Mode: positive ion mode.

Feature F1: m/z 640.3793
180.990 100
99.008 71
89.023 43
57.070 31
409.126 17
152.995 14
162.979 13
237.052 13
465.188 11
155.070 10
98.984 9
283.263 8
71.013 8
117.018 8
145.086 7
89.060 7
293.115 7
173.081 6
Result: Small ions: 155.070 C8H11O3+, 145.086 C7H13O3+, 99.008 C4H3O3+, 89.060 C4H9O2+, 89.023 C3H5O3+, 71.013 C3H3O2+, 57.070 C4H9+. RT = 5.2 min

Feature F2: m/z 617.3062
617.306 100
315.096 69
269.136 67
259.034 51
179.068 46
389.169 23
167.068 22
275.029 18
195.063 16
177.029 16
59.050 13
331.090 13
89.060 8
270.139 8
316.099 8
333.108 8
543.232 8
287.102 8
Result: Small ions: 89.060 C4H9O2+, 59.050 C3H7O+. RT = 5.2 min

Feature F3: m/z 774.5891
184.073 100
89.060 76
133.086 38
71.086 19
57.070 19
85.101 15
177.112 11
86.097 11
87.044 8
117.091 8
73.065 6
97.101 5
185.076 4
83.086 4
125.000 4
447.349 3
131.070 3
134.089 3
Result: Small ions: 133.086 C6H13O3+, 117.091 C6H13O2+, 89.060 C4H9O2+, 87.044 C4H7O2+, 86.097 C5H12N+, 85.101 C6H13+, 73.065 C4H9O+, 71.086 C5H11+, 57.070 C4H9+. Often a marker: 133.086 (polyethylene glycol unit), 89.060 (polyethylene glycol unit); isomers are possible. RT = 5.2 min

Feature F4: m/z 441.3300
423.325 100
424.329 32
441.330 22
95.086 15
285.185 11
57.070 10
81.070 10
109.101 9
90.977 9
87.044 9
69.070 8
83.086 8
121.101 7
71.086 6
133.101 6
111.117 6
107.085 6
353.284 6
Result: Small ions: 133.101 C10H13+, 121.101 C9H13+, 111.117 C8H15+, 109.101 C8H13+, 107.085 C8H11+, 95.086 C7H11+, 87.044 C4H7O2+, 83.086 C6H11+, 81.070 C6H9+, 71.086 C5H11+, 69.070 C5H9+, 57.070 C4H9+. RT = 5.2 min

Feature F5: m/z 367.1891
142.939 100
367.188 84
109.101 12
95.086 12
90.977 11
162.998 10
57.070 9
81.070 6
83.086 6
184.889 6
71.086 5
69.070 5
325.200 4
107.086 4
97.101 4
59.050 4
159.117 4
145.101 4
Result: Tentative formulas, best first: C17H36O2PS2+, score 0.09. Small ions: 109.101 C8H13+, 95.086 C7H11+, 83.086 C6H11+, 81.070 C6H9+, 71.086 C5H11+, 69.070 C5H9+, 57.070 C4H9+. RT = 5.2 min

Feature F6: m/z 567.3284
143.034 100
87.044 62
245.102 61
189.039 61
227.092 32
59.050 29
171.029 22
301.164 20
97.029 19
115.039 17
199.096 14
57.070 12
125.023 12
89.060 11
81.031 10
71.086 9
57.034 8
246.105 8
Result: Tentative formulas, best first: C29H47N2O9+, score 0.32; C32H48NaO7+, score 0.16. Small ions: 125.023 C6H5O3+, 115.039 C5H7O3+, 97.029 C5H5O2+, 89.060 C4H9O2+, 87.044 C4H7O2+, 71.086 C5H11+, 59.050 C3H7O+, 57.070 C4H9+, 57.034 C3H5O+. RT = 5.2 min

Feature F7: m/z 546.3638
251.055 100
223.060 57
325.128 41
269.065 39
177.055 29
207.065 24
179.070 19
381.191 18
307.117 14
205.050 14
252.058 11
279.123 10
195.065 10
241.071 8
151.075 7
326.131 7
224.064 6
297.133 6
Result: C28H52NO9+; most likely C28H48O9 as [M+NH4]+. No structure assigned. (p = 0.88). RT = 5.2 min.
Peak assignments: 151.075: C9H11O2+; 177.055: C10H9O3+; 179.070: C10H11O3+; 195.065: C10H11O4+; 205.050: C11H9O4+; 207.065: C11H11O4+; 223.060: C11H11O5+; 241.071: C11H13O6+; 251.055: C12H11O6+; 269.065: C12H13O7+; 279.123: C15H19O5+; 297.133: C15H21O6+

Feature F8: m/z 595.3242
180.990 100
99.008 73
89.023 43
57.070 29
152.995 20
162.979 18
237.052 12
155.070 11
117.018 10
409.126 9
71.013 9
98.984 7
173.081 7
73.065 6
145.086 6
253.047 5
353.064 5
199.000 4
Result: Best ion formula, uncertain: C28H52O11P+. (p = 0.65). RT = 5.2 min.
Peak assignments: 57.070: C4H9+; 71.013: C3H3O2+; 73.065: C4H9O+; 89.023: C3H5O3+; 98.984: H4O4P+; 99.008: C4H3O3+; 117.018: C4H5O4+; 145.086: C7H13O3+; 152.995: C3H6O5P+; 155.070: C8H11O3+; 162.979: C4H4O5P+; 173.081: C8H13O4+; 180.990: C4H6O6P+; 237.052: C8H14O6P+; 253.047: C8H14O7P+; 353.064: C12H18O10P+; 409.126: C16H26O10P+

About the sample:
Species: Homo sapiens
Instrument: Q Exactive
Method: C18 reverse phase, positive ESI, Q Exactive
Time: day 4
Extract: ethanol-water (9:1)
Material: oral cavity swab
Accession: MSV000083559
